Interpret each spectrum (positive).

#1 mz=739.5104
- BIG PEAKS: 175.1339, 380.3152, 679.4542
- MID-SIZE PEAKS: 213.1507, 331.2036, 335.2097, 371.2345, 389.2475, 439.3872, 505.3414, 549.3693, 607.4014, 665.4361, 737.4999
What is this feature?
Formula: undetermined. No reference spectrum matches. Observed at 664 s.

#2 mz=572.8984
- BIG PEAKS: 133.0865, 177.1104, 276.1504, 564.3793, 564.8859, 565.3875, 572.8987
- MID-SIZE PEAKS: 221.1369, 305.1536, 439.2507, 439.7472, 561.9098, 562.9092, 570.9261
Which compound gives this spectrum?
By mass alone: 133.0865 C6H13O3+. Possible markers: 133.0865 (polyethylene glycol unit). Formula: undetermined. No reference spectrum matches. Observed at 519 s.

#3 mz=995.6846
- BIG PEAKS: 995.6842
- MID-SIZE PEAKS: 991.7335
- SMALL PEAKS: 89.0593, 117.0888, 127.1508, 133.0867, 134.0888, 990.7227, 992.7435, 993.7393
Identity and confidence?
By mass alone: 133.0867 C6H13O3+, 89.0593 C4H9O2+. Possible markers: 133.0867 (polyethylene glycol unit), 89.0593 (polyethylene glycol unit). Formula: undetermined. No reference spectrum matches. Observed at 527 s.

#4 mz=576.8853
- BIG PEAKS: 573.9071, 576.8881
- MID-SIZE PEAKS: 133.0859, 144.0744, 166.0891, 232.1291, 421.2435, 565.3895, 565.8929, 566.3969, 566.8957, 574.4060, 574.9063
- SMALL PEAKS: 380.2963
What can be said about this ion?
By mass alone: 133.0859 C6H13O3+. Possible markers: 133.0859 (polyethylene glycol unit). Formula: undetermined. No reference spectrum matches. Observed at 573 s.

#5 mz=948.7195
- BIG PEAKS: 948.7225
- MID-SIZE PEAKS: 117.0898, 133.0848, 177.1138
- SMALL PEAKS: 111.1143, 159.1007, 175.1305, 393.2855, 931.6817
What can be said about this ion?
Ion formula C48H102NO16+; adduct and structure open. A better scan would help confirm this. Observed at 585 s.

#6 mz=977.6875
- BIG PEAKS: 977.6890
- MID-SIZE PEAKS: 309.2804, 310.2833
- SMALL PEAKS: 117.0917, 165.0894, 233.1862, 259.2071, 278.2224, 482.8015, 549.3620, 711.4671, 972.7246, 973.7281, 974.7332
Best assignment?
By mass alone: 117.0917 C6H13O2+. Formula: undetermined. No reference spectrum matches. Observed at 721 s.

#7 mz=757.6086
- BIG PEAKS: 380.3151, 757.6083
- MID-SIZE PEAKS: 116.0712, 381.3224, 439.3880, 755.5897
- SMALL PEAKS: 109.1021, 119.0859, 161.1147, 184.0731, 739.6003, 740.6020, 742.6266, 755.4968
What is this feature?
By mass alone: 119.0859 C9H11+, 116.0712 C5H10NO2+. Formula: undetermined. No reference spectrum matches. Observed at 565 s.

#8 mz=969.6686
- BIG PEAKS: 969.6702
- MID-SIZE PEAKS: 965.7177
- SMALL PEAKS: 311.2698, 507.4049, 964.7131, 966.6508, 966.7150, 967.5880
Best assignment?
Best ion formula, uncertain: C48H98NaO17+. This ion alone may not settle the call. Observed at 516 s.

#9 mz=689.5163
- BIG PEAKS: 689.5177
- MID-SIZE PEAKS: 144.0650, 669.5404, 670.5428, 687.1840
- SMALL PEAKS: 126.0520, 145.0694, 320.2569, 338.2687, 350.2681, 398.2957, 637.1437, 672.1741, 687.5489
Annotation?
By mass alone: 144.0650 C6H10NO3+. Formula: undetermined. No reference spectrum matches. Observed at 572 s.

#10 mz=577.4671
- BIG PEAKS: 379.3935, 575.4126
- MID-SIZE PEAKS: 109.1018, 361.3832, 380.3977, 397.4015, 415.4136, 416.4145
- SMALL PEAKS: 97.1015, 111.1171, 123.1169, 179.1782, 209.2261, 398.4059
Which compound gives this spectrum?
Mass differences fit C6H10O5 to 415.4136. By mass alone: 111.1171 C8H15+, 109.1018 C8H13+, 97.1015 C7H13+. Formula: undetermined. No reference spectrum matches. Observed at 433 s.

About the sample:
Source: Cyanobacteria
Acquired on: maXis
Dataset: Cyanobacteria Plate 32 33 34
Tags: cyanobacterial extracts
